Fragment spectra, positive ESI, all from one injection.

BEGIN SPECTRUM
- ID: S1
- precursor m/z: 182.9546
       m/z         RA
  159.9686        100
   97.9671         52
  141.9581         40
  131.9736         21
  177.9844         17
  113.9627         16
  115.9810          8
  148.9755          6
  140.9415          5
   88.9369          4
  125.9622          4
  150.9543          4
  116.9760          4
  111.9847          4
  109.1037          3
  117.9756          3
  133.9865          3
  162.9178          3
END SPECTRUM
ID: Reads as inorganic or metal-containing ion. Retention 1.6 min.

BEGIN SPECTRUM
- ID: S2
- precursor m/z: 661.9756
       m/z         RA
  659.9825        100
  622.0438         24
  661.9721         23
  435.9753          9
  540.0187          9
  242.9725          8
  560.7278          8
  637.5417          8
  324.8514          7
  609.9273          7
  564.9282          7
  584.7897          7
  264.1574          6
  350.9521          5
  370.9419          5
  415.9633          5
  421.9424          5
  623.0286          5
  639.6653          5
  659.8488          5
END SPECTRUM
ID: Reads as inorganic or metal-containing ion. Retention 1.6 min.

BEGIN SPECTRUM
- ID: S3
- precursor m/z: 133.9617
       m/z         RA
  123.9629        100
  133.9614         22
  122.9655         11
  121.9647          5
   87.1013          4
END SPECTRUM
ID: Reads as inorganic or metal-containing ion. Retention 10.4 min.

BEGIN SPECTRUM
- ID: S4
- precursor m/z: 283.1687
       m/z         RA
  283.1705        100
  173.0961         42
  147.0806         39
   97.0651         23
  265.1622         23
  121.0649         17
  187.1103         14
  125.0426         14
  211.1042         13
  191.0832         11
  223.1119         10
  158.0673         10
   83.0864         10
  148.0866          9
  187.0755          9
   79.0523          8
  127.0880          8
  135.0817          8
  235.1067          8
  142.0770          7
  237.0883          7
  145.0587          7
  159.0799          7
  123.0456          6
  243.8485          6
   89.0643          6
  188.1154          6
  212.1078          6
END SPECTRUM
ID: Likely formula C19H22O2 ([M+H]+, ion C19H23O2+). Retention 3.7 min.

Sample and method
Species: Homo sapiens
Instrument: maXis impact HD
Preparation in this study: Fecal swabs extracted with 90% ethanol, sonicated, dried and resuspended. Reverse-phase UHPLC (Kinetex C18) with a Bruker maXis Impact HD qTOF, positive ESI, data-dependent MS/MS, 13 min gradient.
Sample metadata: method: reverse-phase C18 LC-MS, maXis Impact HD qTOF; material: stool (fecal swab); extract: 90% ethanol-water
Dataset: American Gut Phase 1 - Metabolomics
